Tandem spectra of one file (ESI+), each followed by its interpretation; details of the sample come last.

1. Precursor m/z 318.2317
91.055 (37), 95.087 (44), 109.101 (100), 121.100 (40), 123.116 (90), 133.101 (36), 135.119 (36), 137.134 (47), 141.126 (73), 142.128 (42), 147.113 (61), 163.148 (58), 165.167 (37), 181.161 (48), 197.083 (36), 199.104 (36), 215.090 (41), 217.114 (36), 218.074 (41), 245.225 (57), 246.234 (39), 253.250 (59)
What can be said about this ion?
By mass alone: 137.134 C10H17+, 95.087 C7H11+. RT = 10.8 min

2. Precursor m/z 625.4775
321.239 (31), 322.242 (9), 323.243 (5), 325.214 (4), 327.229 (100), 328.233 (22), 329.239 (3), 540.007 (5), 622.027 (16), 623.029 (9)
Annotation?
Candidate ion formulas, none certain: C33H70O8P+ (61% of fragment height). RT = 10.8 min

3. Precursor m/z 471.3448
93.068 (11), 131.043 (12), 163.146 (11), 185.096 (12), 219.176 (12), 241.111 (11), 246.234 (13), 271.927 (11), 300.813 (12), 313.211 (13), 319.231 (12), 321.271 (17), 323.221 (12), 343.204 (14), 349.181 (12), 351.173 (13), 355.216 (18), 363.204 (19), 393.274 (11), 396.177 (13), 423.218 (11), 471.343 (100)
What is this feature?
Ion formula probably C30H47O4+. This scan alone may not settle the call. Much of the strong signal is not assigned to this ion. RT = 10.9 min

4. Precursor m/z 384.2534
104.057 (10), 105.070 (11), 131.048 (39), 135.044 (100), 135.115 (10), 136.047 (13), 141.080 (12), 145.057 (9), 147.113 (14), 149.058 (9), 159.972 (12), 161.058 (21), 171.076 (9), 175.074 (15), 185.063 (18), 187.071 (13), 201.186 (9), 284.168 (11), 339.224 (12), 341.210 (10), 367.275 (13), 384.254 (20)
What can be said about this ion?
Likely guineensine, CC(C)CNC(=O)C=CC=CCCCCCCC=Cc1ccc2c(c1)OCO2 or a close isomer (C24H33NO3, [M+H]+). RT = 11.0 min.
Candidates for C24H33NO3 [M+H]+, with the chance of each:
guineensine, CC(C)CNC(=O)C=CC=CCCCCCCC=Cc1ccc2c(c1)OCO2 (28%)
CC(C)CCNC(=O)C=CC=CCCCCCC=Cc1ccc2c(c1)OCO2 (3%)
other (69%)
Peak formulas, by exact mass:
m/z 384.254 C24H34NO3+ (precursor)
m/z 341.210 C22H29O3+ loss of C2H5N
m/z 284.168 C18H22NO2+ loss of C6H12O
m/z 201.186 C12H25O2+ loss of C12H9NO
m/z 175.074 C11H11O2+
m/z 149.058 C9H9O2+
m/z 135.115 C10H15+
m/z 135.044 C8H7O2+
m/z 131.048 C9H7O+
m/z 105.070 C8H9+

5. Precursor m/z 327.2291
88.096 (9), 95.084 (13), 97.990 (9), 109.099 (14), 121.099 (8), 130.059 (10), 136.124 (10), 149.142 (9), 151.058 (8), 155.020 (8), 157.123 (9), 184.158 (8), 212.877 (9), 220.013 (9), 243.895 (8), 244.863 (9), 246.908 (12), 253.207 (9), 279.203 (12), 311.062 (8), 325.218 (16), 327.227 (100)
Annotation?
Ion formula probably C20H32NaO2+. This ion alone may not settle the call. RT = 11.1 min

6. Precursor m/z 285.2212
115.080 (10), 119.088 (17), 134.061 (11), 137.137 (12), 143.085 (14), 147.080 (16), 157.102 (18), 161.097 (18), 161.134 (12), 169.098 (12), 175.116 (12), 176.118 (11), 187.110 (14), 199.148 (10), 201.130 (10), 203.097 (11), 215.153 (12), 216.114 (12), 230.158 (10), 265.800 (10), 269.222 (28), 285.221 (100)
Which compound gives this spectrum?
Ion formula probably C20H29O+. This scan alone may not settle the call. RT = 11.3 min

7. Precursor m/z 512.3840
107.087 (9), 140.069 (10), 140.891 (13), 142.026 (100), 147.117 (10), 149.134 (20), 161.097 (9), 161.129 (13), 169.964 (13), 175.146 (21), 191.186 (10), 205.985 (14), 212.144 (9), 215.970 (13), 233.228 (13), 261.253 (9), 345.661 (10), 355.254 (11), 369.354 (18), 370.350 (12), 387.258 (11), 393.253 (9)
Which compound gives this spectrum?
Ion formula probably C29H55NO4P+. This scan alone may not settle the call. RT = 11.3 min.
Peak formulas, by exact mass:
m/z 370.350 C26H44N+ loss of C3H11O4P
m/z 369.354 C27H45+ loss of C2H10NO4P
m/z 233.228 C17H29+
m/z 212.144 C15H18N+
m/z 175.146 C13H19+
m/z 161.097 C11H13O+
m/z 149.134 C11H17+
m/z 147.117 C11H15+
m/z 107.087 C8H11+

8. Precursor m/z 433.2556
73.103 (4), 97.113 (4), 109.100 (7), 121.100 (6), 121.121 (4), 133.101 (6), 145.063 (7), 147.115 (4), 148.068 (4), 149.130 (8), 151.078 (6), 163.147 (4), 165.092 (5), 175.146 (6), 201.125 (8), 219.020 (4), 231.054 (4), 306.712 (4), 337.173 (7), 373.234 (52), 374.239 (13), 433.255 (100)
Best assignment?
Ion formula probably C23H38NaO6+. RT = 11.4 min.
Peak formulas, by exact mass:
m/z 433.255 C23H38NaO6+ (precursor)
m/z 373.234 C21H34NaO4+ loss of C2H4O2
m/z 165.092 C10H13O2+
m/z 145.063 C8H10NaO+
m/z 73.103 C5H13+

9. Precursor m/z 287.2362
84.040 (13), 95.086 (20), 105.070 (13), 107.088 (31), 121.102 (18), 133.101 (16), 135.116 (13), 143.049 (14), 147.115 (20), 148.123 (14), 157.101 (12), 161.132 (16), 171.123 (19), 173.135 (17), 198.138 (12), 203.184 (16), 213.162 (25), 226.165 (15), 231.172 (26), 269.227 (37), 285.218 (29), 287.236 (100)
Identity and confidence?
The ion is C20H31O+. RT = 11.6 min

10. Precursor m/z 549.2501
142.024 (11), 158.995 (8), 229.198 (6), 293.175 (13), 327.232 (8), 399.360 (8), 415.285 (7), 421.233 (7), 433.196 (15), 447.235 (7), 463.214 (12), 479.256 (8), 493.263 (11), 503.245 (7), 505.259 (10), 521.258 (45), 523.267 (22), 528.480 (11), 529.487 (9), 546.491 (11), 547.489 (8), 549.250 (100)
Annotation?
Mass differences fit CO to 521.258, CO2 to 505.259, CH2O2 to 503.245. RT = 11.6 min

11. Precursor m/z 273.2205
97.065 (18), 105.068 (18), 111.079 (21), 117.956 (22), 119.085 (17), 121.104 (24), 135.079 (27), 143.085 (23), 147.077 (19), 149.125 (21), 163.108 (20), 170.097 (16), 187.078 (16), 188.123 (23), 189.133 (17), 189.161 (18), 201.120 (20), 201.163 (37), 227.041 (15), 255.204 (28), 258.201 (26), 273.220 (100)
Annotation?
Ion formula probably C19H29O+. Much of the strong signal is not assigned to this ion. RT = 11.8 min

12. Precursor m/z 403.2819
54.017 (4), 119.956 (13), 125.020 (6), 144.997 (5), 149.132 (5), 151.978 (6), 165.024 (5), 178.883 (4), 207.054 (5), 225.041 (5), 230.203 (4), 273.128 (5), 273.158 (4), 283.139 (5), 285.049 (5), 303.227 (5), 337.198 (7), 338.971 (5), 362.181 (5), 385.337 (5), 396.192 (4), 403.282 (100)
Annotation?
Ion formula probably C25H39O4+. This scan alone may not settle the call. RT = 12.0 min

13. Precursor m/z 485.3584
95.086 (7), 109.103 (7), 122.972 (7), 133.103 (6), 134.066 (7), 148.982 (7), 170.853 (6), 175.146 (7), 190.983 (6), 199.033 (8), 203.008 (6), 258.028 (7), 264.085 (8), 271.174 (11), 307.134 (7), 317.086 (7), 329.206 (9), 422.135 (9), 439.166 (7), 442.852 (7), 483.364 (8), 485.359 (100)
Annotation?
Ion formula probably C31H49O4+. This scan alone may not settle the call. RT = 12.1 min

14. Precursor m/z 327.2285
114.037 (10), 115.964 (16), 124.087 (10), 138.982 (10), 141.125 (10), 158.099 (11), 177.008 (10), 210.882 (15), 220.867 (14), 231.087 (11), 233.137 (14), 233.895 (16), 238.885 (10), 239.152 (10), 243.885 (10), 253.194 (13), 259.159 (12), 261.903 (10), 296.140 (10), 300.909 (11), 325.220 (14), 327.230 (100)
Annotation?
Ion formula probably C20H32NaO2+. This scan alone may not settle the call. Much of the strong signal is not assigned to this ion. RT = 12.2 min

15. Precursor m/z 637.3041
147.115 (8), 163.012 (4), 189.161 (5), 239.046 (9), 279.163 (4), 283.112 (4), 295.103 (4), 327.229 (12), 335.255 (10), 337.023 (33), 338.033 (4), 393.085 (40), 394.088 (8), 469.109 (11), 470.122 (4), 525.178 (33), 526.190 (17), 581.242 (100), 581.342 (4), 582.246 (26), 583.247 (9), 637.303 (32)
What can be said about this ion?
Mass differences fit C4H8 to 581.242. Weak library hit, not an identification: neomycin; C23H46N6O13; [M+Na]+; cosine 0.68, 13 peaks. RT = 12.3 min

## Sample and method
Organism: Homo sapiens
Acquired on: maXis
Study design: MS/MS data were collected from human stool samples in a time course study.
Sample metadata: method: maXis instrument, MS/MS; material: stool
Data set: Human Stool Study from Human Stool
MassIVE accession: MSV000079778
